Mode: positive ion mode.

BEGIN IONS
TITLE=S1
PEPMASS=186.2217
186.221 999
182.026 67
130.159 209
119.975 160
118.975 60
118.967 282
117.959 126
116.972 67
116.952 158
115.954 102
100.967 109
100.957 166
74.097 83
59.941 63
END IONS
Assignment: Ion formula C12H28N+; adduct and structure open. Retention time: 7.7 min.

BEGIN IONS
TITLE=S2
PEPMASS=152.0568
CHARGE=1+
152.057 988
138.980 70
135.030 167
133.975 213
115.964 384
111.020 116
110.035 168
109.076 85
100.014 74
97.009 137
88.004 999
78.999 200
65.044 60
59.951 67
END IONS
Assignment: Ion formula C5H6N5O+; adduct and structure open. Retention time: 7.7 min.

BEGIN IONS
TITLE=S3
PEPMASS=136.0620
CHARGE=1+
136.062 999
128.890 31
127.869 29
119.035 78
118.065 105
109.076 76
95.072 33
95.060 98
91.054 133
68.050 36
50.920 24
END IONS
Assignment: Tentative composition C5H6N5+. Retention time: 7.8 min.

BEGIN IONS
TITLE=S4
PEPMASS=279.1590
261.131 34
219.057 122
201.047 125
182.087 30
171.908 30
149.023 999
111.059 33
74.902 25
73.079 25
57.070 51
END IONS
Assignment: [M+H]+ of C16H22O4; probably Dibutyl phthalate, CCCCOC(=O)c1ccccc1C(=O)OCCCC or a near isomer. This scan alone may not settle the call. Retention time: 7.8 min.
Ranked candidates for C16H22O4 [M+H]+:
Dibutyl phthalate, CCCCOC(=O)c1ccccc1C(=O)OCCCC 0.72
Diisobutyl phthalate, CC(C)COC(=O)c1ccccc1C(=O)OCC(C)C 0.06
something else 0.22
Fragment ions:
57.070 C4H9+
149.023 C8H5O3+

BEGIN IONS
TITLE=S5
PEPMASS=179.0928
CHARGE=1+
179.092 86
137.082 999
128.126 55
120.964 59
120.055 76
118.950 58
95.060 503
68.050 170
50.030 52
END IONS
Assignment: Ion C8H11N4O+, likely [M+H]+ of C8H10N4O; structure open. Retention time: 7.8 min.
Fragment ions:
68.050 C4H6N+
95.060 C5H7N2+ loss of C3H4N2O
120.055 C6H6N3+ loss of C2H5NO
137.082 C6H9N4+ loss of C2H2O
179.092 precursor

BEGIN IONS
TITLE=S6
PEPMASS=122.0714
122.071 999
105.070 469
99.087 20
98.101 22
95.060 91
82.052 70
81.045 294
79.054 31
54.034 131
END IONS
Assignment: Ion formula C6H8N3+; adduct and structure open. Retention time: 7.8 min.
Fragment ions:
54.034 C3H4N+ loss of C3H4N2
81.045 C4H5N2+ loss of C2H3N
95.060 C5H7N2+ loss of HCN
122.071 precursor

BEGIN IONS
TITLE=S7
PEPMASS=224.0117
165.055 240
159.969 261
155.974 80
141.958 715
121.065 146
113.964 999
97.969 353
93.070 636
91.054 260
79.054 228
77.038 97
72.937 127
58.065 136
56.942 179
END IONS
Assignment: Reads as inorganic or metal-containing ion. Retention time: 7.8 min.

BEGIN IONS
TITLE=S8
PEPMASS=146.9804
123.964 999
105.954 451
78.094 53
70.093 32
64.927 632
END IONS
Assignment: Reads as inorganic or metal-containing ion. Retention time: 7.9 min.

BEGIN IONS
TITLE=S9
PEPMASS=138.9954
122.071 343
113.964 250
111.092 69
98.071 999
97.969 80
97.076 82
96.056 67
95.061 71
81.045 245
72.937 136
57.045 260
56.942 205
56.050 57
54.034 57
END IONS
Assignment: Reads as inorganic or metal-containing ion. This scan alone may not settle the call. Retention time: 8.0 min.

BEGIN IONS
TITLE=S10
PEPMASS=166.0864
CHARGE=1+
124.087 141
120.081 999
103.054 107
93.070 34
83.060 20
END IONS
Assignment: Tentatively Phenylalanine, NC(Cc1ccccc1)C(=O)O (C9H11NO2, [M+H]+). Retention time: 8.2 min.
Ranked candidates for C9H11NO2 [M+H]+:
Phenylalanine, NC(Cc1ccccc1)C(=O)O 0.51
something else 0.49
Fragment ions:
103.054 C8H7+ loss of CH5NO2
120.081 C8H10N+ loss of CH2O2

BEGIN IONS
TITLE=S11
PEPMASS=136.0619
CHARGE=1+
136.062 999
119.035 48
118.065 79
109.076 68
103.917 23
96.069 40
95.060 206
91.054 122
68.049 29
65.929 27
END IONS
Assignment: Ion formula C5H6N5+; adduct and structure open. Retention time: 8.2 min.

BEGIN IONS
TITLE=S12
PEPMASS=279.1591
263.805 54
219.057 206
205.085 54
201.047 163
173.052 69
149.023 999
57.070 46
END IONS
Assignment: [M+H]+ of C16H22O4; probably Dibutyl phthalate, CCCCOC(=O)c1ccccc1C(=O)OCCCC or a near isomer. Retention time: 8.2 min.
Ranked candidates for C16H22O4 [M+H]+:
Dibutyl phthalate, CCCCOC(=O)c1ccccc1C(=O)OCCCC 0.81
Diisobutyl phthalate, CC(C)COC(=O)c1ccccc1C(=O)OCC(C)C 0.06
something else 0.13
Fragment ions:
57.070 C4H9+
149.023 C8H5O3+
205.085 C12H13O3+ loss of C4H10O

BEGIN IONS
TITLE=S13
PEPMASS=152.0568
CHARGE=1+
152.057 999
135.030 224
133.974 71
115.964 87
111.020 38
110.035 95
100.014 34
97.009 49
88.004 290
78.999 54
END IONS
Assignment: Ion formula C5H6N5O+; adduct and structure open. Retention time: 8.3 min.

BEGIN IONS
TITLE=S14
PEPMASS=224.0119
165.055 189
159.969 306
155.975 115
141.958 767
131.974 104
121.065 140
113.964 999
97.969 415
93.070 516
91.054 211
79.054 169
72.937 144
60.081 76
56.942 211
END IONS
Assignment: Reads as inorganic or metal-containing ion. Retention time: 8.3 min.

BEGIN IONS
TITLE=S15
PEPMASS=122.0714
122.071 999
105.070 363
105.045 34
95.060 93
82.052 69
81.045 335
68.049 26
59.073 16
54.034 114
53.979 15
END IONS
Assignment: Ion formula C6H8N3+; adduct and structure open. Retention time: 8.5 min.
Fragment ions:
54.034 C3H4N+ loss of C3H4N2
68.049 C4H6N+ loss of C2H2N2
81.045 C4H5N2+ loss of C2H3N
95.060 C5H7N2+ loss of HCN
105.045 C6H5N2+ loss of NH3
122.071 precursor

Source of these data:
MS platform: Q Exactive
Run type: blank
Dataset: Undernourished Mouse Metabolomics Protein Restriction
